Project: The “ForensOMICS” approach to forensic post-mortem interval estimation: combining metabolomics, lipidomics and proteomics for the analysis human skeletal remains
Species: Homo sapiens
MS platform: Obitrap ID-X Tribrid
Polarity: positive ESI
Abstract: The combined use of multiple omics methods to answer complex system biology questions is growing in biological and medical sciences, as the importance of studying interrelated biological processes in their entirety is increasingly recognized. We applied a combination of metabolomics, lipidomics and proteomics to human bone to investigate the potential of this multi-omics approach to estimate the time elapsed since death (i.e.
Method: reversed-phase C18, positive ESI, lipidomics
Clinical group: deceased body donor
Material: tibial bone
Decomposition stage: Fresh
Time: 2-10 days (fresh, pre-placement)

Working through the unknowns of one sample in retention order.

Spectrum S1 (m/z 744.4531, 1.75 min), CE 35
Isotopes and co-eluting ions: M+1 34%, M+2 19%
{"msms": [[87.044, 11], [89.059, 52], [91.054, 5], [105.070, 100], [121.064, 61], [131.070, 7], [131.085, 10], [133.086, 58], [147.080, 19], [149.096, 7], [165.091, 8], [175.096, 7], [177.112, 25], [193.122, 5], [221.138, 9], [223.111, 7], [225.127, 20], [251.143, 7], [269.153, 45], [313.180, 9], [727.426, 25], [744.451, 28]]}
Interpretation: Likely formula C38H62O13 ([M+NH4]+, ion C38H66NO13+).
Peaks:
m/z 744.451 precursor
m/z 727.426 C38H63O13+ loss of NH3
m/z 313.180 C20H25O3+
m/z 269.153 C18H21O2+
m/z 251.143 C18H19O+
m/z 225.127 C16H17O+
m/z 223.111 C16H15O+
m/z 221.138 C10H21O5+
m/z 193.122 C12H17O2+
m/z 177.112 C8H17O4+
m/z 175.096 C8H15O4+
m/z 165.091 C10H13O2+
m/z 149.096 C10H13O+
m/z 147.080 C10H11O+
m/z 131.085 C10H11+
m/z 131.070 C6H11O3+
m/z 121.064 C8H9O+
m/z 105.070 C8H9+
m/z 91.054 C7H7+
m/z 89.059 C4H9O2+
m/z 87.044 C4H7O2+

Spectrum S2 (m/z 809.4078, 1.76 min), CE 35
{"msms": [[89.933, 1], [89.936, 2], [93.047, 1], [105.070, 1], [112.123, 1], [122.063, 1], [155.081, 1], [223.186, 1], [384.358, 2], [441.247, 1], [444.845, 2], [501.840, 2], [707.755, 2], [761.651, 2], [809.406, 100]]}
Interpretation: Best ion formula, uncertain: C40H66KO14+. This ion alone may not settle the call.

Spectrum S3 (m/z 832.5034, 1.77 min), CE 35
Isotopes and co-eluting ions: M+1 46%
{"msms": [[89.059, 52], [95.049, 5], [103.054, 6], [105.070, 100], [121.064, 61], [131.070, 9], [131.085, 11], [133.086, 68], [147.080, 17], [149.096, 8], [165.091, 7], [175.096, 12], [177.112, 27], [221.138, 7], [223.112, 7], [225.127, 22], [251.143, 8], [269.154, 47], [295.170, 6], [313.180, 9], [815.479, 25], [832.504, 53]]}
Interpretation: Likely formula C42H70O15 ([M+NH4]+, ion C42H74NO15+).
Peaks:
m/z 832.504 precursor
m/z 815.479 C42H71O15+ loss of NH3
m/z 313.180 C20H25O3+
m/z 269.154 C18H21O2+
m/z 251.143 C18H19O+
m/z 225.127 C16H17O+
m/z 223.112 C16H15O+
m/z 221.138 C10H21O5+
m/z 177.112 C8H17O4+
m/z 175.096 C8H15O4+
m/z 165.091 C10H13O2+
m/z 149.096 C10H13O+
m/z 147.080 C10H11O+
m/z 131.085 C10H11+
m/z 131.070 C6H11O3+
m/z 121.064 C8H9O+
m/z 105.070 C8H9+
m/z 103.054 C8H7+
m/z 95.049 C6H7O+
m/z 89.059 C4H9O2+

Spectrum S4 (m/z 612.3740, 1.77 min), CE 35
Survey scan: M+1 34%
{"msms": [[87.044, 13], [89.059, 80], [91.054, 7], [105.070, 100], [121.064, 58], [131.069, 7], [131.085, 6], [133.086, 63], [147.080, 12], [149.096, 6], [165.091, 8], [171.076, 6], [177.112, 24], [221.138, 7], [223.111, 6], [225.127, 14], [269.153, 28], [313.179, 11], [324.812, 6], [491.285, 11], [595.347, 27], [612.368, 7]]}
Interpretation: Likely formula C32H50O10 ([M+NH4]+, ion C32H54NO10+).
Peaks:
m/z 612.368 precursor
m/z 595.347 C32H51O10+ loss of NH3
m/z 313.179 C20H25O3+
m/z 269.153 C18H21O2+
m/z 225.127 C16H17O+
m/z 223.111 C16H15O+
m/z 221.138 C10H21O5+
m/z 177.112 C8H17O4+
m/z 165.091 C10H13O2+
m/z 149.096 C10H13O+
m/z 147.080 C10H11O+
m/z 131.085 C10H11+
m/z 131.069 C6H11O3+
m/z 121.064 C8H9O+
m/z 105.070 C8H9+
m/z 91.054 C7H7+
m/z 89.059 C4H9O2+
m/z 87.044 C4H7O2+
Structure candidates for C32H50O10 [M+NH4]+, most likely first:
CC(c1ccccc1)c1ccc(OCCOCCOCCOCCOCCOCCOCCOCCOCCO)cc1 (in silico): 0.09
OCCOCCOCCOCCOCCOCCOCCOCCOCCOc1ccccc1CCc1ccccc1 (in silico): 0.03
other: 0.88

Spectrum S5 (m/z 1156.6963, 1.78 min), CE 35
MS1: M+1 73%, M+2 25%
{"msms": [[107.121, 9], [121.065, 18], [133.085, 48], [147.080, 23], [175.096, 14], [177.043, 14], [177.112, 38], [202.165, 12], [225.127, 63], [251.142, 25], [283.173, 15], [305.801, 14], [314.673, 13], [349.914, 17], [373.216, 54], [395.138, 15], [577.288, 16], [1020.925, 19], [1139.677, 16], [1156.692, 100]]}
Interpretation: Low-mass fragments fit 121.065 C8H9O+.

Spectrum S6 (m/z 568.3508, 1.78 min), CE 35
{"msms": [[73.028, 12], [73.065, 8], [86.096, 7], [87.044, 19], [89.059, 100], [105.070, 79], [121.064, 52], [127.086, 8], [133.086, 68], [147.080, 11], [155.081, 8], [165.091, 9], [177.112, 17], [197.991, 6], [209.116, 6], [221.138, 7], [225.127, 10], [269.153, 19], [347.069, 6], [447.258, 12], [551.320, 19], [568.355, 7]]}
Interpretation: Low-mass fragments fit 165.091 C10H13O2+, 155.081 C7H11N2O2+, 127.086 C6H11N2O+, 121.064 C8H9O+, 105.070 C8H9+, 89.059 C4H9O2+, 87.044 C4H7O2+, 86.096 C5H12N+, 73.065 C4H9O+, 73.028 C3H5O2+. The spectrum may be mixed.

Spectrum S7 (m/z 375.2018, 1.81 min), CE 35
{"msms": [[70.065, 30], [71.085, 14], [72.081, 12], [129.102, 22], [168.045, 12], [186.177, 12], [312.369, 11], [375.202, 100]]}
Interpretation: Best ion formula, uncertain: C19H27N4O4+.
Peaks:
m/z 375.202 precursor
m/z 129.102 C6H13N2O+
m/z 72.081 C4H10N+
m/z 71.085 C5H11+
m/z 70.065 C4H8N+

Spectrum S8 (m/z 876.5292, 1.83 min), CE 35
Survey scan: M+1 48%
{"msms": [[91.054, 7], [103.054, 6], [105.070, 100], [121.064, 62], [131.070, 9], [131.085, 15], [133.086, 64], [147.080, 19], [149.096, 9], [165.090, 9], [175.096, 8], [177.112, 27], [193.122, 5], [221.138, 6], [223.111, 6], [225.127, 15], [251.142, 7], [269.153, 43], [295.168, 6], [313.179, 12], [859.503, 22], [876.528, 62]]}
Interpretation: Likely formula C44H74O16 ([M+NH4]+, ion C44H78NO16+).
Peaks:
m/z 876.528 precursor
m/z 859.503 C44H75O16+ loss of NH3
m/z 313.179 C20H25O3+
m/z 295.168 C20H23O2+
m/z 269.153 C18H21O2+
m/z 251.142 C18H19O+
m/z 225.127 C16H17O+
m/z 223.111 C16H15O+
m/z 221.138 C10H21O5+
m/z 193.122 C12H17O2+
m/z 177.112 C8H17O4+
m/z 175.096 C8H15O4+
m/z 165.090 C10H13O2+
m/z 149.096 C10H13O+
m/z 147.080 C10H11O+
m/z 131.085 C10H11+
m/z 131.070 C6H11O3+
m/z 121.064 C8H9O+
m/z 105.070 C8H9+
m/z 103.054 C8H7+
m/z 91.054 C7H7+
Structure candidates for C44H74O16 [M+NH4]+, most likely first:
OCCOCCOCCOCCOCCOCCOCCOCCOCCOCCOCCOCCOCCOCCOCCOc1ccc(CCc2ccccc2)cc1 (in silico): 0.06
CC(c1ccccc1)c1ccc(OCCOCCOCCOCCOCCOCCOCCOCCOCCOCCOCCOCCOCCOCCOCCO)cc1 (in silico): 0.04
other: 0.90
